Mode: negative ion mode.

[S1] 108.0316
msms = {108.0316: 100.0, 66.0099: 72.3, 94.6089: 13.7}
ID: Likely formula C3H3N5 ([M-H]-, ion C3H2N5-). This scan alone may not settle the call. RT = 327 s CE 40.

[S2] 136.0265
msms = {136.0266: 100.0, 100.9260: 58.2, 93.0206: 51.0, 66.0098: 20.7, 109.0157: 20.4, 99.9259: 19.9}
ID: Likely formula C4H3N5O ([M-H]-, ion C4H2N5O-). The spectrum may be mixed. RT = 335 s CE 40.

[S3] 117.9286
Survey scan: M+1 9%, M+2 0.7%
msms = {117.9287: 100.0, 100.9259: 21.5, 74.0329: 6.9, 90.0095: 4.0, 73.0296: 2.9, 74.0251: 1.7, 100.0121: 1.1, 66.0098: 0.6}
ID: No formula scored well. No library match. RT = 333 s CE 40.

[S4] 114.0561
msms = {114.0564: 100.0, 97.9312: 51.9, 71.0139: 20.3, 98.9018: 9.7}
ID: Best ion formula, uncertain: C5H8NO2-. The spectrum may be mixed. RT = 324 s CE 40.

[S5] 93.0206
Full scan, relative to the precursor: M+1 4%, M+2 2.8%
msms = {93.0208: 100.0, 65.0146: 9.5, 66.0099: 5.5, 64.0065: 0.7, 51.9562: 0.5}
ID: Likely formula C3H2N4 ([M-H]-, ion C3HN4-). RT = 336 s CE 40.

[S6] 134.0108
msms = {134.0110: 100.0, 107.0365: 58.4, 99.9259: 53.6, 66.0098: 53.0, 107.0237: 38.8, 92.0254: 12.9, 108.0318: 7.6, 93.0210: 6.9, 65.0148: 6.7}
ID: No formula scored well. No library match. The spectrum may be mixed. RT = 334 s CE 40.

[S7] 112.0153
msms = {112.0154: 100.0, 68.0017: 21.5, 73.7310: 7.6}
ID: Likely formula C3H3N3O2 ([M-H]-, ion C3H2N3O2-). This scan alone may not settle the call. The spectrum may be mixed. RT = 328 s CE 40.
Peak assignments: 68.0017 C2N2O-•; 112.0154 C3H2N3O2- (precursor)
Structure candidates for C3H3N3O2 [M-H]-, most likely first: Nitroimidazole, O=[N+]([O-])c1ncc[nH]1 30%; 2H-1,2,4-triazine-3,5-dione, O=c1cn[nH]c(=O)[nH]1 4%; 2-amino-1H-imidazole-4,5-dione, NC1=NC(=O)C(=O)N1 4%; not listed 62%

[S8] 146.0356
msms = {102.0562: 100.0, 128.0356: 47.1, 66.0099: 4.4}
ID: No formula scored well. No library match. The spectrum may be mixed. RT = 323 s CE 40.

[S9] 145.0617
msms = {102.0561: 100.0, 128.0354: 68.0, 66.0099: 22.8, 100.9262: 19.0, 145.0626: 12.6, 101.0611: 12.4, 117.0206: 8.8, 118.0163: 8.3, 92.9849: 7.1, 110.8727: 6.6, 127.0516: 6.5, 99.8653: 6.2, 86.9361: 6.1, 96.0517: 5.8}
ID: Neutral losses: NH3 to 128.0354, HNCO to 102.0561. By mass alone: 128.0354 C5H6NO3-, 127.0516 C5H7N2O2-, 102.0561 C4H8NO2-, 101.0611 C5H9O2-. No formula scored well. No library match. The spectrum may be mixed. RT = 323 s CE 30.

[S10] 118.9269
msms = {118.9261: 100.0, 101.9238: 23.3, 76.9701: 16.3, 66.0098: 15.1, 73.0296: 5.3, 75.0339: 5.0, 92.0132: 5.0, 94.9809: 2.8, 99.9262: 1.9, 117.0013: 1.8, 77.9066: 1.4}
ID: Reads as inorganic or metal-containing ion. The spectrum may be mixed. RT = 333 s CE 40.

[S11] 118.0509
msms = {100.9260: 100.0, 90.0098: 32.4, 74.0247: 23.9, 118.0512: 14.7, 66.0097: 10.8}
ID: Composition C4H8NO3-; not identified further. The spectrum may be mixed. RT = 338 s CE 25.

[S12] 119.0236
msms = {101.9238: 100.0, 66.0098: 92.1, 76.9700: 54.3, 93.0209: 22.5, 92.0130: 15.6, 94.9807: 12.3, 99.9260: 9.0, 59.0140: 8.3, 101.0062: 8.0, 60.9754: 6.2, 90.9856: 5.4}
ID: By mass alone: 59.0140 C2H3O2-. No formula scored well. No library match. The spectrum may be mixed. RT = 337 s CE 40.

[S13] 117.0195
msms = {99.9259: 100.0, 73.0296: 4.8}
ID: Composition C4H5O4-; not identified further. The spectrum may be mixed. RT = 330 s CE 50.

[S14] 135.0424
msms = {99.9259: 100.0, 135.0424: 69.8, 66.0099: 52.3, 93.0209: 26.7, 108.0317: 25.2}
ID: Likely formula C4H4N6 ([M-H]-, ion C4H3N6-). The spectrum may be mixed. RT = 330 s CE 40.
Structure candidates for C4H4N6 [M-H]-, most likely first: [1,2,4]triazolo[1,5-a][1,3,5]triazin-7-amine, Nc1ncnc2ncnn12 5%; 4,6-diamino-1,3,5-triazine-2-carbonitrile, N#Cc1nc(N)nc(N)n1 5%; N=c1nc2nc[nH]nc-2[nH]1 (in silico) 3%; not listed 87%

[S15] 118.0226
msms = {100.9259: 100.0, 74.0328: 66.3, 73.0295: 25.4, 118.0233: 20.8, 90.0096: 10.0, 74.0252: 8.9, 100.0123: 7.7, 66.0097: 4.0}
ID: Best ion formula, uncertain: C4H5O4-. What was isolated is the M+1 isotope of that ion. The spectrum may be mixed. RT = 333 s CE 40.

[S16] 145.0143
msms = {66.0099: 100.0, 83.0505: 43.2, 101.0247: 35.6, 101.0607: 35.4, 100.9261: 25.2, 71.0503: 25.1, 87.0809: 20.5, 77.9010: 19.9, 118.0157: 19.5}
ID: Best ion formula, uncertain: C5H5O5-. The spectrum may be mixed. RT = 334 s CE 40.

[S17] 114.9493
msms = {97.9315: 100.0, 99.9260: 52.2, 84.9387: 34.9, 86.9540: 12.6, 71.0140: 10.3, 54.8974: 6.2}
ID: Reads as inorganic or metal-containing ion. The spectrum may be mixed. RT = 334 s CE 40.

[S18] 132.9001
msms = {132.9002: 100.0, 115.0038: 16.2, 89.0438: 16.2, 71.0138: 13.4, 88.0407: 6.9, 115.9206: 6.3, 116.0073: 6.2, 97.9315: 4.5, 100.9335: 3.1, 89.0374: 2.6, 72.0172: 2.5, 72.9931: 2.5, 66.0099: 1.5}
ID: No formula scored well. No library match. The spectrum may be mixed. RT = 323 s CE 40.

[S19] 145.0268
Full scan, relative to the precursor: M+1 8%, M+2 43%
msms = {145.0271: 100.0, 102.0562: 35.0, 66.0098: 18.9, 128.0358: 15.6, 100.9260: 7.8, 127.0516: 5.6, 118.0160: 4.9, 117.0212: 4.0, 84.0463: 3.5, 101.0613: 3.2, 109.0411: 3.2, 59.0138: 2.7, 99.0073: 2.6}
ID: Best ion formula, uncertain: C5HN6-. The call may need more than this one scan. RT = 323 s CE 40.

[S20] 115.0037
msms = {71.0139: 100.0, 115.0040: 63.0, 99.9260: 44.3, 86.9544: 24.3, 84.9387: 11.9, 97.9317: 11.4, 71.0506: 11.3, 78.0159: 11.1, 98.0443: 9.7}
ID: Composition C4H3O4-; not identified further. This scan alone may not settle the call. The spectrum may be mixed. RT = 323 s CE 10.

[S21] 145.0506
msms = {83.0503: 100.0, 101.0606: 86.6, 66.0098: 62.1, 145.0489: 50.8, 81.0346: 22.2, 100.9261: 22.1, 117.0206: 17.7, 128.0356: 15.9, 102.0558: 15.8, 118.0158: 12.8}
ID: Best ion formula, uncertain: C6H9O4-. The call may need more than this one scan. The spectrum may be mixed. RT = 328 s CE 40.
Peak assignments: 81.0346 C5H5O- (loss of CH2O2 + H2O); 83.0503 C5H7O- (loss of CH2O3); 101.0606 C5H9O2- (loss of CO2)

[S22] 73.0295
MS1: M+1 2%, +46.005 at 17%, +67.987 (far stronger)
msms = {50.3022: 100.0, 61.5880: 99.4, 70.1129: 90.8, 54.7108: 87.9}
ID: Composition C3H5O2-; not identified further. May be an in-source fragment. Some main peaks are unassigned, so the spectrum may be mixed. RT = 326 s CE 20.

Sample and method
Instrument: Thermo Orbitrap Exploris 120
Run details: run type: pooled QC; material: Colon; chromatography: HILIC; Atlantis Premier BEH Z-HILIC Column (2.1 × 100 mm, 1.7 μm)
Title: Metabolic Flux Analysis of Glycolysis and the Pentose Phosphate Pathway Using U-¹³C-Glucose Stable Isotope Tracing in WT type and TIGAR-knockout HIEC-6 cells
